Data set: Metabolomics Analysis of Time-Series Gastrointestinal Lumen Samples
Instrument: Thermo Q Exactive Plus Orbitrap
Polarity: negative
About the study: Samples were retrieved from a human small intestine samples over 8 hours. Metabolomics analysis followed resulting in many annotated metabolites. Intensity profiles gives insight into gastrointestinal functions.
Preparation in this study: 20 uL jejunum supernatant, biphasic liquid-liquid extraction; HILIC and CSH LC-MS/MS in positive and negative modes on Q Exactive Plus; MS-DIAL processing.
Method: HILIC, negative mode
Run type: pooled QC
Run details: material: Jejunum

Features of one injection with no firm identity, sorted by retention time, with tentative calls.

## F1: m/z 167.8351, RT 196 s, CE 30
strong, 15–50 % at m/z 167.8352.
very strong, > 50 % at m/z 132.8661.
Likely inorganic or metal-containing ion.

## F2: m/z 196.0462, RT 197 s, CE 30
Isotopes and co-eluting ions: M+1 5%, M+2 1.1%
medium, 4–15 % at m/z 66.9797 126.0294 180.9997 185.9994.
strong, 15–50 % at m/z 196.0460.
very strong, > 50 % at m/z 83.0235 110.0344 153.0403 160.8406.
Mass differences fit HNCO to 153.0403. Small ions: 83.0235 C3H3N2O-. No formula scored well. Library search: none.

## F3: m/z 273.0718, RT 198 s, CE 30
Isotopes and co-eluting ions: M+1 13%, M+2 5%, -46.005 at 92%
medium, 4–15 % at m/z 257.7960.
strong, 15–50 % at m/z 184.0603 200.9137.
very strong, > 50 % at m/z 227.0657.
Ion formula probably C10H13N2O7-.
Assigned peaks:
- 184.0603 C8H10NO4-
- 227.0657 C9H11N2O5-

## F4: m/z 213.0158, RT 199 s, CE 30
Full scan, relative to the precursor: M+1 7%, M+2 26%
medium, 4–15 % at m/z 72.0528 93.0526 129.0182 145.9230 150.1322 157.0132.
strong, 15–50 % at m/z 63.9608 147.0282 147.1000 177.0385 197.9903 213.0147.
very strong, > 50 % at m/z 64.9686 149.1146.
The ion is C6H10ClO6-. A better scan would help confirm this.

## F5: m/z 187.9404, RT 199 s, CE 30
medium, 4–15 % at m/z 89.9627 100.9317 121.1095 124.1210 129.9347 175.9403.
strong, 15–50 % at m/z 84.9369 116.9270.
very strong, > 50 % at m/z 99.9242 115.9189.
Likely inorganic or metal-containing ion.

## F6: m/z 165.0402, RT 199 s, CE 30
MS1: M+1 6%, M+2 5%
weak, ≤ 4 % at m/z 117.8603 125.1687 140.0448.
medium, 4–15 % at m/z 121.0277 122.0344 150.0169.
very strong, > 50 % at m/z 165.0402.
Likely formula C6H6N4O2 ([M-H]-, ion C6H5N4O2-).
Chance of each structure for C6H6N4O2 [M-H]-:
- 7-methylxanthine, Cn1cnc2nc(O)nc(O)c21: 0.27
- 3-Methylxanthine, Cn1c(=O)[nH]c(=O)c2[nH]cnc21: 0.04
- none of these: 0.69
Assigned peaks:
- 122.0344 C5H4N3O-
- 165.0402 C6H5N4O2- precursor

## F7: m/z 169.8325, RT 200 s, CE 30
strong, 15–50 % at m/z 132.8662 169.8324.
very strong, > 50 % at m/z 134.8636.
Likely inorganic or metal-containing ion. A better scan would help confirm this.

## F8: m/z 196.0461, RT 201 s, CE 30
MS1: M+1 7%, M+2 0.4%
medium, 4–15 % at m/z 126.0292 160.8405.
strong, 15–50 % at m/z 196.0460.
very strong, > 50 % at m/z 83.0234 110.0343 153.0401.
Mass differences fit HNCO to 153.0401. Tentative formulas, best first: C6H6N5O3-, score 0.87. Top candidate: [M-H]- of C6H7N5O3. Under C6H6N5O3-: main product ions: 153.0401 C5H5N4O2-, 126.0292 C4H4N3O2-, 110.0343 C4H4N3O-, 83.0234 C3H3N2O-. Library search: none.

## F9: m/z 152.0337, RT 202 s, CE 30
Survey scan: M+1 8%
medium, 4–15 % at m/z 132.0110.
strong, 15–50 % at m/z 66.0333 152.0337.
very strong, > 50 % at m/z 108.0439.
Likely formula C7H7NO3 ([M-H]-, ion C7H6NO3-).
Chance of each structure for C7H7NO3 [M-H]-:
- 4-aminosalicylic acid, Nc1ccc(C(=O)O)c(O)c1: 0.14
- 3-amino-5-hydroxybenzoic acid, Nc1cc(O)cc(C(=O)O)c1: 0.09
- 5-acetyl-1H-pyrrole-3-carboxylic acid, CC(=O)c1cc(C(=O)O)c[nH]1: 0.07
- 7-oxo-1-azabicyclo[3.2.0]hept-2-ene-2-carboxylic acid, O=C(O)C1=CCC2CC(=O)N12: 0.04
- CC(=O)c1c[nH]cc1C(=O)O (in silico): 0.03
- none of these: 0.63
Assigned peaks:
- 66.0333 C4H4N-
- 108.0439 C6H6NO-
- 152.0337 C7H6NO3- precursor

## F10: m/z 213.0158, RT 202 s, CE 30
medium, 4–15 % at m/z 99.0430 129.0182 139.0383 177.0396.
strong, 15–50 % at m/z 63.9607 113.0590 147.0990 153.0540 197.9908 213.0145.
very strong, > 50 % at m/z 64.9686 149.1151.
The ion is C6H10ClO6-. A better scan would help confirm this. The spectrum may be mixed.

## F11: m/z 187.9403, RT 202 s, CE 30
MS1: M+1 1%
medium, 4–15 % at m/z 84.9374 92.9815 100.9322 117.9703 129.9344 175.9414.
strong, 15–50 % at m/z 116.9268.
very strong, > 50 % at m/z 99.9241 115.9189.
Likely inorganic or metal-containing ion.

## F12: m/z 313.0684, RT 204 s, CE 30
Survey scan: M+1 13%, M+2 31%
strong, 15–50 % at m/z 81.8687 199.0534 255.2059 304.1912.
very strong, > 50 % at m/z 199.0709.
Ion formula probably C11H18ClO8-. Another ion of the same compound would help confirm this.

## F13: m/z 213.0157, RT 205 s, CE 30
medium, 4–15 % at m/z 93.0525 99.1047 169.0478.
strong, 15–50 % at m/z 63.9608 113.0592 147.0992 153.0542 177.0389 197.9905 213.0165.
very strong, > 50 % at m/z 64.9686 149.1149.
The ion is C6H10ClO6-. A better scan would help confirm this. The spectrum may be mixed.

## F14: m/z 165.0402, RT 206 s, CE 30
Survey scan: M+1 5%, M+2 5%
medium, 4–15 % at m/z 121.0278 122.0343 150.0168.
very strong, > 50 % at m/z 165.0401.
Likely formula C6H6N4O2 ([M-H]-, ion C6H5N4O2-).
Chance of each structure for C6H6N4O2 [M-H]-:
- 7-methylxanthine, Cn1cnc2nc(O)nc(O)c21: 0.27
- 3-Methylxanthine, Cn1c(=O)[nH]c(=O)c2[nH]cnc21: 0.04
- none of these: 0.69
Assigned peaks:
- 122.0343 C5H4N3O-
- 165.0401 C6H5N4O2- precursor

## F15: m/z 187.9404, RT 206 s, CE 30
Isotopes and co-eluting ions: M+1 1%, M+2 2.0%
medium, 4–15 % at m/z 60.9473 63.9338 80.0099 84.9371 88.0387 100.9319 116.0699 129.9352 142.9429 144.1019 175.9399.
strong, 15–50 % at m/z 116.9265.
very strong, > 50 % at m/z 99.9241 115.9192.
Likely inorganic or metal-containing ion.

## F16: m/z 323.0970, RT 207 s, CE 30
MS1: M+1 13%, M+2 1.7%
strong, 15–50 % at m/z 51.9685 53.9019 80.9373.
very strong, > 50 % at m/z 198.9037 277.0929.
The ion is C12H19O10-. A better scan would help confirm this. Much of the strong signal is not assigned to this ion.
